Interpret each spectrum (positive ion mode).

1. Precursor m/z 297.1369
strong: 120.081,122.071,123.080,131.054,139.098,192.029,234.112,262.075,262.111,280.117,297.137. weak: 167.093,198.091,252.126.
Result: Fragments with one fitting formula: 120.081 C8H10N+. Possible markers: 120.081 (phenylalanine immonium). Formula: undetermined. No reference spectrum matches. It comes off at 0.9 min.

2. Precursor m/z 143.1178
strong: 84.960,86.096 [C5H12N+ loss of C2H3NO],122.019. weak: 69.070 [C5H9+ loss of C2H6N2O],75.056 [C2H7N2O+ loss of C5H8],85.028,98.060 [C5H8NO+ loss of C2H7N],98.096 [C6H12N+ loss of CH3NO],99.044,102.970,120.024,120.981,121.966,126.092 [C7H12NO+ loss of NH3].
Result: Tentative composition C7H15N2O+. Confidence 0.81. It comes off at 0.7 min.

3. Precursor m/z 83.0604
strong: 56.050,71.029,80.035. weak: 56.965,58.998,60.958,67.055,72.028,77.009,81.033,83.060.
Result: Composition C4H7N2+; not identified further. May be an in-source fragment. Much of the strong signal is not assigned to this ion. It comes off at 0.8 min.

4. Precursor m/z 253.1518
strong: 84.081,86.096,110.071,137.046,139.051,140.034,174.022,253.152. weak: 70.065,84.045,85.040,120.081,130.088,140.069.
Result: Tentative composition C11H22N2NaO3+. This scan alone may not settle the call. It comes off at 0.8 min.

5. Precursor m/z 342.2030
strong: 70.065 [C4H8N+],86.096 [C5H12N+],110.071 [C5H8N3+],112.051 [C4H6N3O+],116.071 [C5H10NO2+],231.097 [C9H15N2O5+ loss of C7H13N],294.047,306.047,342.202 [C16H28N3O5+ precursor]. weak: 72.081 [C4H10N+],156.079,190.061,213.123 [C10H17N2O3+ loss of C6H11NO2],296.196 [C15H26N3O3+ loss of CH2O2].
Result: Tentative composition C16H28N3O5+. Confidence 0.78. It comes off at 1.0 min.

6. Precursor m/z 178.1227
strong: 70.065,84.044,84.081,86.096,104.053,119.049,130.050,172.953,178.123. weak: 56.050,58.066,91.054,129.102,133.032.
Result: C11H16NO+; most likely C11H15NO as [M+H]+. No structure assigned. It comes off at 0.9 min.

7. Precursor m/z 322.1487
strong: 322.149 [C13H24NO8+ precursor]. weak: 60.056,70.065 [C4H8N+],72.081 [C4H10N+],84.081 [C5H10N+],86.097 [C5H12N+],120.081 [C8H10N+],148.133 [C7H18NO2+ loss of C6H6O6],191.118,218.139 [C10H20NO4+ loss of C3H4O4],221.129,232.154 [C11H22NO4+ loss of C2H2O4],262.129 [C11H20NO6+ loss of C2H4O2],267.134.
Result: C13H24NO8+; most likely C13H24NO8 as [M]+. No structure assigned. Confidence 0.78. It comes off at 0.7 min.
Ranked candidates for C13H24NO8 [M]+: C[N+](C)(C)CCOCCOC(=O)CC(O)(CC(=O)O)C(=O)O (in silico) (0.15); other (0.85)

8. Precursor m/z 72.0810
strong: 55.055 [C4H7+ loss of NH3],57.058,72.081 [C4H10N+ precursor]. weak: 56.050 [C3H6N+ loss of CH4],56.058,59.522.
Result: Composition C4H10N+; not identified further. May be an in-source fragment. Confidence 1.00. It comes off at 0.7 min.

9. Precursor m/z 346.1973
strong: 72.081 [C4H10N+],74.060 [C3H8NO+],86.097 [C5H12N+],118.086 [C5H12NO2+],132.102 [C6H14NO2+],171.076 [C7H11N2O3+ loss of C8H17NO3],183.113 [C9H15N2O2+ loss of C6H13NO4],189.087 [C7H13N2O4+ loss of C8H15NO2],201.124 [C9H17N2O3+ loss of C6H11NO3],217.082 [C8H13N2O5+ loss of C7H15NO]. weak: 84.045 [C4H6NO+],102.055 [C4H8NO2+],185.165 [C10H21N2O+ loss of C5H7NO5],216.098 [C8H14N3O4+ loss of C7H14O2].
Result: Tentatively Glu-Val-Val, CC(C)C(NC(=O)C(NC(=O)C(N)CCC(=O)O)C(C)C)C(=O)O or a related isomer (C15H27N3O6, [M+H]+). Likely class: Polypeptides. Confidence 0.51. It comes off at 1.0 min.
Ranked candidates for C15H27N3O6 [M+H]+: Glu-Val-Val, CC(C)C(NC(=O)C(NC(=O)C(N)CCC(=O)O)C(C)C)C(=O)O (0.10); other (0.90)

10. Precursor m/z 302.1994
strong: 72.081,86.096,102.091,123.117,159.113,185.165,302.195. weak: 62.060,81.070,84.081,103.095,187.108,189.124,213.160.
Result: Fragments with one fitting formula: 123.117 C9H15+, 86.096 C5H12N+, 84.081 C5H10N+, 81.070 C6H9+, 72.081 C4H10N+, 62.060 C2H8NO+. Possible markers: 86.096 (leucine or isoleucine immonium). Formula candidates: C14H29N3O2P+ (score 0.09, explains 81%). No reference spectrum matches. It comes off at 0.9 min.

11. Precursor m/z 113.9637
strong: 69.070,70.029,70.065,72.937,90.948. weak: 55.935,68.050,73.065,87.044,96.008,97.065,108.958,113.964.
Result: Probably not a sample metabolite as such: iron adduct ion, FeC2H4NO+. This scan alone may not settle the call. Confidence 0.95. It comes off at 0.9 min.

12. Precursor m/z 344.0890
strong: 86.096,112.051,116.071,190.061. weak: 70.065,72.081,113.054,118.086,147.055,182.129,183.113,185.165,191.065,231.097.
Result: Fragments with one fitting formula: 118.086 C5H12NO2+, 116.071 C5H10NO2+, 86.096 C5H12N+, 72.081 C4H10N+, 70.065 C4H8N+. Possible markers: 86.096 (leucine or isoleucine immonium), 70.065 (proline immonium). Formula: undetermined. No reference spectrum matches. It comes off at 0.9 min.

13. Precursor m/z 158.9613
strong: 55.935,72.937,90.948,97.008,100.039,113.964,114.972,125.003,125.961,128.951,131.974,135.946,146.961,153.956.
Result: Likely inorganic or metal-containing ion. Confidence 0.80. It comes off at 0.9 min.

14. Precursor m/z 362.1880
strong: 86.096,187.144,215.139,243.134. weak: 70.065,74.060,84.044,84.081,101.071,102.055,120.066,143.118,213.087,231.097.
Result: Fragments with one fitting formula: 120.066 C4H10NO3+, 102.055 C4H8NO2+, 101.071 C4H9N2O+, 86.096 C5H12N+, 84.081 C5H10N+, 84.044 C4H6NO+, 74.060 C3H8NO+, 70.065 C4H8N+. Possible markers: 86.096 (leucine or isoleucine immonium). Formula: undetermined. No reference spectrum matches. It comes off at 0.7 min.

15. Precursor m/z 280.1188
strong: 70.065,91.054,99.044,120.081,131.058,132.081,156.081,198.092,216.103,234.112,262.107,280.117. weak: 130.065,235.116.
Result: Likely metal adduct ion. Confidence 0.55. It comes off at 0.6 min.

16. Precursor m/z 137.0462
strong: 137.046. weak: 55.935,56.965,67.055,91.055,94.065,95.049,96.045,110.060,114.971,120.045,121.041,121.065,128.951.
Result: Tentative composition C5H5N4O+. This scan alone may not settle the call. It comes off at 1.0 min.

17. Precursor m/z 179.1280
strong: 58.066 [C3H8N+ loss of C6H7N3],70.065 [C4H8N+ loss of C5H7N3],72.081 [C4H10N+ loss of C5H5N3],84.081 [C5H10N+ loss of C4H5N3],86.096 [C5H12N+ loss of C4H3N3],111.968,119.049,129.102,130.087,138.092,147.113,174.985,179.127 [C9H15N4+ precursor]. weak: 91.054 [C7H7+ loss of C2H8N4].
Result: Tentative composition C9H15N4+. This spectrum alone may not be enough to confirm it. Confidence 0.51. It comes off at 0.9 min.

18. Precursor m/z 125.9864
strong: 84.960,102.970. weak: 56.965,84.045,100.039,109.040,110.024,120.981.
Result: Probably not a sample metabolite as such: calcium adduct ion, CaC3H4NO2+. Confidence 0.65. It comes off at 0.8 min.

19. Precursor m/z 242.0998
strong: 242.100 [C9H17NNaO5+ precursor]. weak: 70.065 [C4H8N+ loss of C5H9NaO5],83.060,84.044 [C4H6NO+ loss of C5H11NaO4],84.081 [C5H10N+ loss of C4H7NaO5],86.096 [C5H12N+ loss of C4H5NaO5],112.037 [C3H7NNaO2+ loss of C6H10O3],112.052,129.102,141.102,153.052 [C6H10NaO3+ loss of C3H7NO2],197.129,224.089 [C9H15NNaO4+ loss of H2O],225.160.
Result: Tentatively pantothenic acid, CC(C)(CO)C(O)C(=O)NCCC(=O)O (C9H17NO5, [M+Na]+). This scan alone may not settle the call. Confidence 0.61. It comes off at 0.7 min.
Ranked candidates for C9H17NO5 [M+Na]+: pantothenic acid, CC(C)(CO)C(O)C(=O)NCCC(=O)O (0.61); other (0.39)

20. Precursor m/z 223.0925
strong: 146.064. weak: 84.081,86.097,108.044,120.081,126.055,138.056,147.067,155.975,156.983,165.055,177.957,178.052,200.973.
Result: Formula: undetermined. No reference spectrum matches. It comes off at 0.9 min.

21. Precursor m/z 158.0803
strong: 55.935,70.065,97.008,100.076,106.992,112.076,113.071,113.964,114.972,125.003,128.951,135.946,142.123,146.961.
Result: Likely N-acetylproline, CC(=O)N1CCCC1C(=O)O (C7H11NO3, [M+H]+). Much of the strong signal is not assigned to this ion. It comes off at 0.7 min.

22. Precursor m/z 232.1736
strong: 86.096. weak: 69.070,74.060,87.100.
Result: Tentatively H-Ile-Val-OH, CCC(C)C(N)C(=O)NC(C(=O)O)C(C)C or a related isomer (C11H22N2O3, [M+H]+). The selected precursor is its M+1 isotope peak. Confidence 0.54. It comes off at 0.9 min.

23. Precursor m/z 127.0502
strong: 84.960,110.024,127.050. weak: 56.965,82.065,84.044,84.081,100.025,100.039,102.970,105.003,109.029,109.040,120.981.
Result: Likely Thymine, Cc1cnc(O)nc1O (C5H6N2O2, [M+H]+). It comes off at 0.7 min.

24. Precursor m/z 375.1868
strong: 70.065 [C4H8N+],72.081 [C4H10N+],84.045 [C4H6NO+],84.081 [C5H10N+],86.097 [C5H12N+],102.055 [C4H8NO2+],116.071 [C5H10NO2+],132.102 [C6H14NO2+],244.093 [C9H14N3O5+ loss of C6H13NO2]. weak: 126.024,130.088,181.064 [C11H7N3+•],216.101 [C13H14NO2+ loss of C2H13N3O5],226.086 [C14H12NO2+ loss of CH15N3O5].
Result: Tentatively Glu-Asn-Ile, CCC(C)C(NC(=O)C(CC(N)=O)NC(=O)C(N)CCC(=O)O)C(=O)O or a related isomer (C15H26N4O7, [M+H]+). Confidence 0.50. It comes off at 1.0 min.

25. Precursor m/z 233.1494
strong: 74.060 [C3H8NO+ loss of C7H13NO3],86.096 [C5H12N+ loss of C5H9NO4],87.100,132.102 [C6H14NO2+ loss of C4H7NO2]. weak: 56.050 [C3H6N+ loss of C7H15NO4],69.070 [C5H9+ loss of C5H12N2O4],70.065 [C4H8N+ loss of C6H13NO4],72.081 [C4H10N+ loss of C6H11NO4],84.044 [C4H6NO+ loss of C6H15NO3],84.081 [C5H10N+ loss of C5H11NO4],151.112,187.144 [C9H19N2O2+ loss of CH2O2],215.139 [C10H19N2O3+ loss of H2O],233.149 [C10H21N2O4+ precursor].
Result: C10H21N2O4+; most likely C10H20N2O4 as [M+H]+. No structure assigned. Likely class: Carboxylic acids and derivatives. Confidence 0.95. It comes off at 0.9 min.
Ranked candidates for C10H20N2O4 [M+H]+: Threonylleucine, CC(C)CC(NC(=O)C(N)C(C)O)C(=O)O (0.07); Thr-Ile, CCC(C)C(NC(=O)C(N)C(C)O)C(=O)O (0.06); other (0.87)

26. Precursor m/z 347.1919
strong: 72.081 [C4H10N+],74.060 [C3H8NO+],86.097 [C5H12N+],132.102 [C6H14NO2+],171.077 [C7H11N2O3+ loss of C7H16N2O3],185.165 [C10H21N2O+ loss of C4H6N2O5],189.087 [C7H13N2O4+ loss of C7H14N2O2],201.127 [C12H15N3+•],216.098 [C8H14N3O4+ loss of C6H13NO2],217.082 [C8H13N2O5+ loss of C6H14N2O]. weak: 70.066 [C4H8N+],84.045 [C4H6NO+],84.081 [C5H10N+],129.066 [C5H9N2O2+].
Result: C14H27N4O6+; most likely C14H26N4O6 as [M+H]+. No structure assigned. Confidence 0.84. It comes off at 1.0 min.

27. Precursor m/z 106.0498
strong: 60.045 [C2H6NO+ loss of CH2O2],79.054. weak: 84.081,88.039 [C3H6NO2+ loss of H2O],95.049,97.008,106.050 [C3H8NO3+ precursor].
Result: Likely SERINE, NC(CO)C(=O)O (C3H7NO3, [M+H]+). Likely class: Carboxylic acids and derivatives. Confidence 0.86. It comes off at 0.7 min.
Ranked candidates for C3H7NO3 [M+H]+: SERINE, NC(CO)C(=O)O (0.86); other (0.14)

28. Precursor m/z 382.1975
strong: 86.096 [C5H12N+],136.076 [C8H10NO+],235.143 [C13H19N2O2+ loss of C5H9NO4],249.160 [C14H21N2O2+ loss of C4H7NO4],252.072. weak: 58.066 [C3H8N+],70.065 [C4H8N+],72.081 [C4H10N+],84.081 [C5H10N+],102.056 [C4H8NO2+],110.071 [C5H8N3+],120.081 [C8H10N+],137.081,277.159.
Result: Tentatively Tyr-Leu-Ser, CC(C)CC(NC(=O)C(N)Cc1ccc(O)cc1)C(=O)NC(CO)C(=O)O or a related isomer (C18H27N3O6, [M+H]+). Likely class: Polypeptides. Confidence 0.52. It comes off at 0.9 min.

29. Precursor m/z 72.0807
strong: 55.055 [C4H7+ loss of NH3],72.081 [C4H10N+ precursor]. weak: 53.039,56.050 [C3H6N+ loss of CH4],56.058,57.058,59.522,60.958.
Result: Composition C4H10N+; not identified further. May be an in-source fragment. Confidence 1.00. It comes off at 1.0 min.

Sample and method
Species: Mus musculus
MS platform: Q-Exactive
Preparation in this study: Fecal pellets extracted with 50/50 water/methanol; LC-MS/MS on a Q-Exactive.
This injection: treatment: room air control; latitude and longitude as deposited: 32.84 N, 117.26 W; genotype: LDLR knockout; cage: 11; setting: On counter; material: feces; medium: high-fat diet; dose: 4 weeks; time: collection 2; extract: 50/50 water/methanol
Data set: Mouse Fecal Metabolites
